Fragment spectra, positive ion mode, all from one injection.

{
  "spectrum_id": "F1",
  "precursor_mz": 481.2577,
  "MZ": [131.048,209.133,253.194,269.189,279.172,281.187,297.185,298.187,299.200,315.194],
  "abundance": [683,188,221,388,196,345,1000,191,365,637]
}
Tentatively jolkinol A, CC1CC2(OC(=O)C=Cc3ccccc3)C(=O)C(CO)=CC3C(CCC4(C)OC4C2C1O)C3(C)C or a related isomer (C29H36O6, [M+H]+). (p = 0.50). Retention time: 2.9 min.
Possible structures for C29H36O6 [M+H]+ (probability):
  jolkinol A, CC1CC2(OC(=O)C=Cc3ccccc3)C(=O)C(CO)=CC3C(CCC4(C)OC4C2C1O)C3(C)C: 0.18
  none of these: 0.82
Assigned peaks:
  315.194 C20H27O3+
  299.200 C20H27O2+
  297.185 C20H25O2+
  281.187 C20H25O+
  279.172 C20H23O+
  269.189 C19H25O+
  253.194 C19H25+
  131.048 C9H7O+

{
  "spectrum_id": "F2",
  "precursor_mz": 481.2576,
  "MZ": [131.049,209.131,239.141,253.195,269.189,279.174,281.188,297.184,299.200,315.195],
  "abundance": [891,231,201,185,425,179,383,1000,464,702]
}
Tentatively jolkinol A, CC1CC2(OC(=O)C=Cc3ccccc3)C(=O)C(CO)=CC3C(CCC4(C)OC4C2C1O)C3(C)C or a related isomer (C29H36O6, [M+H]+). (p = 0.50). Retention time: 3.1 min.
Possible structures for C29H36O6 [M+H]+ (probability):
  jolkinol A, CC1CC2(OC(=O)C=Cc3ccccc3)C(=O)C(CO)=CC3C(CCC4(C)OC4C2C1O)C3(C)C: 0.18
  none of these: 0.82
Assigned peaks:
  315.195 C20H27O3+
  299.200 C20H27O2+
  297.184 C20H25O2+
  281.188 C20H25O+
  279.174 C20H23O+
  269.189 C19H25O+
  253.195 C19H25+
  239.141 C17H19O+
  209.131 C16H17+
  131.049 C9H7O+

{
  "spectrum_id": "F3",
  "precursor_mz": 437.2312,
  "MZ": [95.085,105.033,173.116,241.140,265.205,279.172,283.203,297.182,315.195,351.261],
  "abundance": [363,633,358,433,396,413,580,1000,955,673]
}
Ion formula probably C27H33O5+. (p = 0.54). Retention time: 2.6 min.
Assigned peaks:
  315.195 C20H27O3+
  297.182 C20H25O2+
  283.203 C20H27O+
  279.172 C20H23O+
  173.116 C9H17O3+
  105.033 C7H5O+
  95.085 C7H11+

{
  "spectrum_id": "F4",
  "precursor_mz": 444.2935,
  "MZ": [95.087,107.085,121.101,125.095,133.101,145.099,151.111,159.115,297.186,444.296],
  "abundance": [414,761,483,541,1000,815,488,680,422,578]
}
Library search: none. No formula scored well. Fragments with one fitting formula: 151.111 C10H15O+, 107.085 C8H11+. Retention time: 2.8 min.

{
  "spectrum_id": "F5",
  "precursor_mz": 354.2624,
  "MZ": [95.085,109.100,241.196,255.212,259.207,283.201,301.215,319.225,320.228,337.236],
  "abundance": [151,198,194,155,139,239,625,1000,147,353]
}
C20H36NO4+; most likely C20H32O4 as [M+NH4]+. No structure assigned. A better scan would help confirm this. (p = 0.92). Retention time: 2.6 min.
Possible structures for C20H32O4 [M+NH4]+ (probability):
  Bicyclo Prostaglandin E1, CCCCC1C(=O)CCC2C(CCCCCCC(=O)O)C(=O)CC12: 0.18
  none of these: 0.82
Assigned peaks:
  337.236 C20H33O4+ (NH3 lost)
  319.225 C20H31O3+ (H2O + NH3 lost)
  301.215 C20H29O2+ (2 H2O + NH3 lost)
  109.100 C8H13+
  95.085 C7H11+

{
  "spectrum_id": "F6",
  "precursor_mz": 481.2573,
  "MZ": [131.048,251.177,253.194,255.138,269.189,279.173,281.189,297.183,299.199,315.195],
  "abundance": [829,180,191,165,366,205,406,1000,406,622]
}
Tentatively jolkinol A, CC1CC2(OC(=O)C=Cc3ccccc3)C(=O)C(CO)=CC3C(CCC4(C)OC4C2C1O)C3(C)C or a related isomer (C29H36O6, [M+H]+). (p = 0.50). Retention time: 3.1 min.
Possible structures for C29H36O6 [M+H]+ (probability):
  jolkinol A, CC1CC2(OC(=O)C=Cc3ccccc3)C(=O)C(CO)=CC3C(CCC4(C)OC4C2C1O)C3(C)C: 0.18
  none of these: 0.82
Assigned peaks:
  315.195 C20H27O3+
  299.199 C20H27O2+
  297.183 C20H25O2+
  281.189 C20H25O+
  279.173 C20H23O+
  269.189 C19H25O+
  255.138 C17H19O2+
  253.194 C19H25+
  251.177 C19H23+
  131.048 C9H7O+

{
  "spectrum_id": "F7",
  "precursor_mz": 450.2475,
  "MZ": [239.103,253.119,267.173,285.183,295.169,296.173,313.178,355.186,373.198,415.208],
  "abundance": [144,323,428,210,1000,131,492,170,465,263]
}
Ion formula probably C24H36NO7+. A better scan would help confirm this. (p = 0.66). Retention time: 2.8 min.
Assigned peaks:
  415.208 C24H31O6+ (H2O + NH3 lost)
  373.198 C22H29O5+ (C2H7NO2 lost)
  355.186 C22H27O4+ (C2H9NO3 lost)
  313.178 C20H25O3+
  285.183 C19H25O2+
  267.173 C19H23O+

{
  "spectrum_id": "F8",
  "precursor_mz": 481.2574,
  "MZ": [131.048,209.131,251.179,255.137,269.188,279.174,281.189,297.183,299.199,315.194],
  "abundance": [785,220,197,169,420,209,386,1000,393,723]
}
Tentatively jolkinol A, CC1CC2(OC(=O)C=Cc3ccccc3)C(=O)C(CO)=CC3C(CCC4(C)OC4C2C1O)C3(C)C or a related isomer (C29H36O6, [M+H]+). (p = 0.50). Retention time: 3.0 min.
Possible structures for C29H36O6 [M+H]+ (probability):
  jolkinol A, CC1CC2(OC(=O)C=Cc3ccccc3)C(=O)C(CO)=CC3C(CCC4(C)OC4C2C1O)C3(C)C: 0.18
  none of these: 0.82
Assigned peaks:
  315.194 C20H27O3+
  299.199 C20H27O2+
  297.183 C20H25O2+
  281.189 C20H25O+
  279.174 C20H23O+
  269.188 C19H25O+
  255.137 C17H19O2+
  251.179 C19H23+
  209.131 C16H17+
  131.048 C9H7O+

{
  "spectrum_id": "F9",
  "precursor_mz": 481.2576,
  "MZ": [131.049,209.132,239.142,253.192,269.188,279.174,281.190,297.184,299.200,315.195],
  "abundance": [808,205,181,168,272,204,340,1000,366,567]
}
Tentatively jolkinol A, CC1CC2(OC(=O)C=Cc3ccccc3)C(=O)C(CO)=CC3C(CCC4(C)OC4C2C1O)C3(C)C or a related isomer (C29H36O6, [M+H]+). (p = 0.50). Retention time: 2.9 min.
Possible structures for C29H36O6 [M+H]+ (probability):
  jolkinol A, CC1CC2(OC(=O)C=Cc3ccccc3)C(=O)C(CO)=CC3C(CCC4(C)OC4C2C1O)C3(C)C: 0.18
  none of these: 0.82
Assigned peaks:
  315.195 C20H27O3+
  299.200 C20H27O2+
  297.184 C20H25O2+
  281.190 C20H25O+
  279.174 C20H23O+
  269.188 C19H25O+
  239.142 C17H19O+
  209.132 C16H17+
  131.049 C9H7O+

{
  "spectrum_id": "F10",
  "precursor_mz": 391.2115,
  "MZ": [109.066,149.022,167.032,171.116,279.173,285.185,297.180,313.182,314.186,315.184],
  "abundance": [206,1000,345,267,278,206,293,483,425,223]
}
Ion formula probably C22H31O6+. A better scan would help confirm this. Retention time: 2.7 min.

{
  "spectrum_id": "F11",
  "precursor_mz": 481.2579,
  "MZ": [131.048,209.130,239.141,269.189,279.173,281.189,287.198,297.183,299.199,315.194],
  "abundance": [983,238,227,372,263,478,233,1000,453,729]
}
Tentatively jolkinol A, CC1CC2(OC(=O)C=Cc3ccccc3)C(=O)C(CO)=CC3C(CCC4(C)OC4C2C1O)C3(C)C or a related isomer (C29H36O6, [M+H]+). (p = 0.50). Retention time: 2.9 min.
Possible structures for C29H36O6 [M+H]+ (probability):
  jolkinol A, CC1CC2(OC(=O)C=Cc3ccccc3)C(=O)C(CO)=CC3C(CCC4(C)OC4C2C1O)C3(C)C: 0.18
  none of these: 0.82
Assigned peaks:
  315.194 C20H27O3+
  299.199 C20H27O2+
  297.183 C20H25O2+
  287.198 C19H27O2+
  281.189 C20H25O+
  279.173 C20H23O+
  269.189 C19H25O+
  239.141 C17H19O+
  209.130 C16H17+
  131.048 C9H7O+

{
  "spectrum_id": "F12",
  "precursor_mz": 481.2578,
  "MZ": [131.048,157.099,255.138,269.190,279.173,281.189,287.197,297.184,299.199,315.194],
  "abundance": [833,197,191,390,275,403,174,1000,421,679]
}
Tentatively jolkinol A, CC1CC2(OC(=O)C=Cc3ccccc3)C(=O)C(CO)=CC3C(CCC4(C)OC4C2C1O)C3(C)C or a related isomer (C29H36O6, [M+H]+). (p = 0.50). Retention time: 3.0 min.
Possible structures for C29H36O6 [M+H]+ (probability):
  jolkinol A, CC1CC2(OC(=O)C=Cc3ccccc3)C(=O)C(CO)=CC3C(CCC4(C)OC4C2C1O)C3(C)C: 0.18
  none of these: 0.82
Assigned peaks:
  315.194 C20H27O3+
  299.199 C20H27O2+
  297.184 C20H25O2+
  281.189 C20H25O+
  279.173 C20H23O+
  269.190 C19H25O+
  255.138 C17H19O2+
  157.099 C12H13+
  131.048 C9H7O+

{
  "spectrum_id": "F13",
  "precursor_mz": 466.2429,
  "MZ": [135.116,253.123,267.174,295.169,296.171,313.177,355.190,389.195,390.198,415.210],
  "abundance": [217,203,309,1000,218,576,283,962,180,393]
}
C24H36NO8+; most likely C24H32O8 as [M+NH4]+. No structure assigned. (p = 0.96). Retention time: 2.8 min.
Assigned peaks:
  389.195 C22H29O6+ (C2H7NO2 lost)
  355.190 C22H27O4+
  313.177 C20H25O3+
  267.174 C19H23O+
  135.116 C10H15+

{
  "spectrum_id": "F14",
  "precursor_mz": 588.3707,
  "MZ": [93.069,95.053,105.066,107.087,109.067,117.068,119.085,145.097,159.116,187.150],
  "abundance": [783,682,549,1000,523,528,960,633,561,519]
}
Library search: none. No formula scored well. Fragments with one fitting formula: 159.116 C12H15+, 119.085 C9H11+, 93.069 C7H9+. Retention time: 2.7 min.

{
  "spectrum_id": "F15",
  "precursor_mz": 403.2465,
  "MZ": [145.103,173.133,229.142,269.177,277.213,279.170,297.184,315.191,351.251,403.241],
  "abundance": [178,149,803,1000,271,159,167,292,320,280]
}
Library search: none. No formula scored well. Retention time: 2.6 min.

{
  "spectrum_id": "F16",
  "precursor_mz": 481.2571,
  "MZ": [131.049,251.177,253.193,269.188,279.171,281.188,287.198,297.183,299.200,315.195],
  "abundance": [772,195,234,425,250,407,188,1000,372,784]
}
Tentatively jolkinol A, CC1CC2(OC(=O)C=Cc3ccccc3)C(=O)C(CO)=CC3C(CCC4(C)OC4C2C1O)C3(C)C or a related isomer (C29H36O6, [M+H]+). (p = 0.50). Retention time: 2.8 min.
Possible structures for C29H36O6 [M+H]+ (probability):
  jolkinol A, CC1CC2(OC(=O)C=Cc3ccccc3)C(=O)C(CO)=CC3C(CCC4(C)OC4C2C1O)C3(C)C: 0.18
  none of these: 0.82
Assigned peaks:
  315.195 C20H27O3+
  299.200 C20H27O2+
  297.183 C20H25O2+
  287.198 C19H27O2+
  281.188 C20H25O+
  279.171 C20H23O+
  269.188 C19H25O+
  253.193 C19H25+
  251.177 C19H23+
  131.049 C9H7O+

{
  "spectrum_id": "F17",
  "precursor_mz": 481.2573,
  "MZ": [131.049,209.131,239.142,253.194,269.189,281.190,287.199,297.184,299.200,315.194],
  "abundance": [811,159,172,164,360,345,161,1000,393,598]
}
Tentatively jolkinol A, CC1CC2(OC(=O)C=Cc3ccccc3)C(=O)C(CO)=CC3C(CCC4(C)OC4C2C1O)C3(C)C or a related isomer (C29H36O6, [M+H]+). (p = 0.50). Retention time: 2.9 min.
Possible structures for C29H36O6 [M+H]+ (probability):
  jolkinol A, CC1CC2(OC(=O)C=Cc3ccccc3)C(=O)C(CO)=CC3C(CCC4(C)OC4C2C1O)C3(C)C: 0.18
  none of these: 0.82
Assigned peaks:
  315.194 C20H27O3+
  299.200 C20H27O2+
  297.184 C20H25O2+
  287.199 C19H27O2+
  281.190 C20H25O+
  269.189 C19H25O+
  253.194 C19H25+
  239.142 C17H19O+
  209.131 C16H17+
  131.049 C9H7O+

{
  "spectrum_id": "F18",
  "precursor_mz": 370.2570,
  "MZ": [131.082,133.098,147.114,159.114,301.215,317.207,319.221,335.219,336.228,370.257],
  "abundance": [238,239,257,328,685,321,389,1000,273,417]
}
Ion formula C20H36NO5+; adduct and structure open. Retention time: 2.7 min.

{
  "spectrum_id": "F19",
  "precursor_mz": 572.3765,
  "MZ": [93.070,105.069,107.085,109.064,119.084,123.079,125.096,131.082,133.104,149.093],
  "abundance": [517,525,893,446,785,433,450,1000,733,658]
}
Ion formula probably C30H54NO9+. Retention time: 2.6 min.

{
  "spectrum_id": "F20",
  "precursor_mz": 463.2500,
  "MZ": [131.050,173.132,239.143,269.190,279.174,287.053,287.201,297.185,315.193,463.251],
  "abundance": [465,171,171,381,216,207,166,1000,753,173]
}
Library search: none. No formula scored well. Fragments with one fitting formula: 173.132 C13H17+. Retention time: 2.9 min.

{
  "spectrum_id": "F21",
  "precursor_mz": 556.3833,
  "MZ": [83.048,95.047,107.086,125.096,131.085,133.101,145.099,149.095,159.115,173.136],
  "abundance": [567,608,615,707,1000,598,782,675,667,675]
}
Ion formula C30H54NO8+; adduct and structure open. A better scan would help confirm this. Retention time: 2.8 min.

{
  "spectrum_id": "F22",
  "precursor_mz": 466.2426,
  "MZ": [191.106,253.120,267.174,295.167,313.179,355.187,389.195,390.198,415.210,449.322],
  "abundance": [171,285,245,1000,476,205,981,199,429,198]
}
C24H36NO8+; most likely C24H32O8 as [M+NH4]+. No structure assigned. (p = 0.96). Retention time: 3.1 min.
Assigned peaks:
  389.195 C22H29O6+ (C2H7NO2 lost)
  355.187 C22H27O4+
  313.179 C20H25O3+
  267.174 C19H23O+
  253.120 C17H17O2+
  191.106 C12H15O2+

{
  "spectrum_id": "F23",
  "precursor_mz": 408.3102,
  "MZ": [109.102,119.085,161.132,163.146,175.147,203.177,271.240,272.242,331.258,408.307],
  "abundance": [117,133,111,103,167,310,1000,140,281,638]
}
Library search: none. No formula scored well. Fragments with one fitting formula: 119.085 C9H11+. Retention time: 2.7 min.

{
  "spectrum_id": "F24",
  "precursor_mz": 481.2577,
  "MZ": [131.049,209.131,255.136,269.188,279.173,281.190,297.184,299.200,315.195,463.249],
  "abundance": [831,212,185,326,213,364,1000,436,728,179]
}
Tentatively jolkinol A, CC1CC2(OC(=O)C=Cc3ccccc3)C(=O)C(CO)=CC3C(CCC4(C)OC4C2C1O)C3(C)C or a related isomer (C29H36O6, [M+H]+). (p = 0.50). Retention time: 3.1 min.
Possible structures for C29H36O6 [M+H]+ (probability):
  jolkinol A, CC1CC2(OC(=O)C=Cc3ccccc3)C(=O)C(CO)=CC3C(CCC4(C)OC4C2C1O)C3(C)C: 0.18
  none of these: 0.82
Assigned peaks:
  315.195 C20H27O3+
  299.200 C20H27O2+
  297.184 C20H25O2+
  281.190 C20H25O+
  279.173 C20H23O+
  269.188 C19H25O+
  255.136 C17H19O2+
  209.131 C16H17+
  131.049 C9H7O+

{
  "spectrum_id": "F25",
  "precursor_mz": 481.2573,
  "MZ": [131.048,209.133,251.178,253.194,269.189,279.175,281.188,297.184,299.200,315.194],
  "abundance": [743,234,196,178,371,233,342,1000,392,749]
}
Tentatively jolkinol A, CC1CC2(OC(=O)C=Cc3ccccc3)C(=O)C(CO)=CC3C(CCC4(C)OC4C2C1O)C3(C)C or a related isomer (C29H36O6, [M+H]+). (p = 0.50). Retention time: 3.0 min.
Possible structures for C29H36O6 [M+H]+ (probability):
  jolkinol A, CC1CC2(OC(=O)C=Cc3ccccc3)C(=O)C(CO)=CC3C(CCC4(C)OC4C2C1O)C3(C)C: 0.18
  none of these: 0.82
Assigned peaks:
  315.194 C20H27O3+
  299.200 C20H27O2+
  297.184 C20H25O2+
  281.188 C20H25O+
  279.175 C20H23O+
  269.189 C19H25O+
  253.194 C19H25+
  251.178 C19H23+
  209.133 C16H17+
  131.048 C9H7O+

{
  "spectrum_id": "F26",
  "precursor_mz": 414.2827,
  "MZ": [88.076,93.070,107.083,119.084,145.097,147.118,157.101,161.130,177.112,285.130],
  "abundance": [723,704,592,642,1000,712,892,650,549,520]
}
Ion formula probably C22H40NO6+. A better scan would help confirm this. Retention time: 2.7 min.

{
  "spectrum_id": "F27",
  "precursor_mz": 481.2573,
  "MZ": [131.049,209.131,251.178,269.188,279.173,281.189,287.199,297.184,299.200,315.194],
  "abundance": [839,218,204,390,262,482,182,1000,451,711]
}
Tentatively jolkinol A, CC1CC2(OC(=O)C=Cc3ccccc3)C(=O)C(CO)=CC3C(CCC4(C)OC4C2C1O)C3(C)C or a related isomer (C29H36O6, [M+H]+). (p = 0.50). Retention time: 3.0 min.
Possible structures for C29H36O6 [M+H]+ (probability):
  jolkinol A, CC1CC2(OC(=O)C=Cc3ccccc3)C(=O)C(CO)=CC3C(CCC4(C)OC4C2C1O)C3(C)C: 0.18
  none of these: 0.82
Assigned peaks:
  315.194 C20H27O3+
  299.200 C20H27O2+
  297.184 C20H25O2+
  287.199 C19H27O2+
  281.189 C20H25O+
  279.173 C20H23O+
  269.188 C19H25O+
  251.178 C19H23+
  209.131 C16H17+
  131.049 C9H7O+

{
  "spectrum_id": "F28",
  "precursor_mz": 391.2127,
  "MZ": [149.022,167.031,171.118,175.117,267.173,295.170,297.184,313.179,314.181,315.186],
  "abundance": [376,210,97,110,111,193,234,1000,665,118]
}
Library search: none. No formula scored well. Retention time: 3.0 min.

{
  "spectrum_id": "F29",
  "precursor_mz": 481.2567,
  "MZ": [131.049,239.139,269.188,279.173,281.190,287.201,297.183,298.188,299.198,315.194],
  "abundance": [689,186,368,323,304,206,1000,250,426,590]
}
Tentatively jolkinol A, CC1CC2(OC(=O)C=Cc3ccccc3)C(=O)C(CO)=CC3C(CCC4(C)OC4C2C1O)C3(C)C or a related isomer (C29H36O6, [M+H]+). (p = 0.50). Retention time: 2.8 min.
Possible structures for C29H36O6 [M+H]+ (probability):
  jolkinol A, CC1CC2(OC(=O)C=Cc3ccccc3)C(=O)C(CO)=CC3C(CCC4(C)OC4C2C1O)C3(C)C: 0.18
  none of these: 0.82
Assigned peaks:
  315.194 C20H27O3+
  299.198 C20H27O2+
  297.183 C20H25O2+
  287.201 C19H27O2+
  281.190 C20H25O+
  279.173 C20H23O+
  269.188 C19H25O+
  131.049 C9H7O+

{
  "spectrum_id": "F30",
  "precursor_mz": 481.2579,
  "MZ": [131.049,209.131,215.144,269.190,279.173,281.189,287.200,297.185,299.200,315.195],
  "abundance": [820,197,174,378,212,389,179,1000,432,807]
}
Tentatively jolkinol A, CC1CC2(OC(=O)C=Cc3ccccc3)C(=O)C(CO)=CC3C(CCC4(C)OC4C2C1O)C3(C)C or a related isomer (C29H36O6, [M+H]+). (p = 0.50). Retention time: 3.0 min.
Possible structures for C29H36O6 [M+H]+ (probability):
  jolkinol A, CC1CC2(OC(=O)C=Cc3ccccc3)C(=O)C(CO)=CC3C(CCC4(C)OC4C2C1O)C3(C)C: 0.18
  none of these: 0.82
Assigned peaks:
  315.195 C20H27O3+
  299.200 C20H27O2+
  297.185 C20H25O2+
  287.200 C19H27O2+
  281.189 C20H25O+
  279.173 C20H23O+
  269.190 C19H25O+
  209.131 C16H17+
  131.049 C9H7O+

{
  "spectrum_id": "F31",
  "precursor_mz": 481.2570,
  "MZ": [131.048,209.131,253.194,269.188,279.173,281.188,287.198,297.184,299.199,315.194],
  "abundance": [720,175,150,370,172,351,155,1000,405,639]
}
Tentatively jolkinol A, CC1CC2(OC(=O)C=Cc3ccccc3)C(=O)C(CO)=CC3C(CCC4(C)OC4C2C1O)C3(C)C or a related isomer (C29H36O6, [M+H]+). (p = 0.50). Retention time: 3.0 min.
Possible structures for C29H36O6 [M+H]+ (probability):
  jolkinol A, CC1CC2(OC(=O)C=Cc3ccccc3)C(=O)C(CO)=CC3C(CCC4(C)OC4C2C1O)C3(C)C: 0.18
  none of these: 0.82
Assigned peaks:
  315.194 C20H27O3+
  299.199 C20H27O2+
  297.184 C20H25O2+
  287.198 C19H27O2+
  281.188 C20H25O+
  279.173 C20H23O+
  269.188 C19H25O+
  253.194 C19H25+
  209.131 C16H17+
  131.048 C9H7O+

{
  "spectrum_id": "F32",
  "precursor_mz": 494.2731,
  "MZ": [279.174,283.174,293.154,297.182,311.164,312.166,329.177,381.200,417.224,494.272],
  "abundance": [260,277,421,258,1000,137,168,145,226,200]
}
Ion formula C26H40NO8+; adduct and structure open. Some main peaks are unassigned, so the spectrum may be mixed. Retention time: 2.8 min.

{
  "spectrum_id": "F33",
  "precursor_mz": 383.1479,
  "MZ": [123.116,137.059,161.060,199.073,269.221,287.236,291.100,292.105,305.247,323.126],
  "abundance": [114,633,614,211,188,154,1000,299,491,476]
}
C22H23O6+; most likely C22H22O6 as [M+H]+. No structure assigned. (p = 0.73). Retention time: 2.7 min.
Assigned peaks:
  323.126 C20H19O4+ (C2H4O2 lost)
  291.100 C19H15O3+ (C3H8O3 lost)
  199.073 C13H11O2+
  137.059 C8H9O2+
  123.116 C9H15+

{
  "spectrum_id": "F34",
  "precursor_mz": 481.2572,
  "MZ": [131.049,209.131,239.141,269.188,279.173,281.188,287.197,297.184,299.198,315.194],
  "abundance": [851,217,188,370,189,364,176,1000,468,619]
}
Tentatively jolkinol A, CC1CC2(OC(=O)C=Cc3ccccc3)C(=O)C(CO)=CC3C(CCC4(C)OC4C2C1O)C3(C)C or a related isomer (C29H36O6, [M+H]+). (p = 0.50). Retention time: 3.0 min.
Possible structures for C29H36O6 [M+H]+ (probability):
  jolkinol A, CC1CC2(OC(=O)C=Cc3ccccc3)C(=O)C(CO)=CC3C(CCC4(C)OC4C2C1O)C3(C)C: 0.18
  none of these: 0.82
Assigned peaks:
  315.194 C20H27O3+
  299.198 C20H27O2+
  297.184 C20H25O2+
  287.197 C19H27O2+
  281.188 C20H25O+
  279.173 C20H23O+
  269.188 C19H25O+
  239.141 C17H19O+
  209.131 C16H17+
  131.049 C9H7O+

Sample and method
Sample origin: Euphorbia lathyris
Acquired on: Maxis II q-TOF
Preparation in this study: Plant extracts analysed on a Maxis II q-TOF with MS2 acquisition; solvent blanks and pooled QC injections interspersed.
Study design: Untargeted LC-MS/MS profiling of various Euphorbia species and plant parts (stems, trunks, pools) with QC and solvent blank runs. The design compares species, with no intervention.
Dataset: Various plant parts
Keywords: Euphorbia, LC-MS
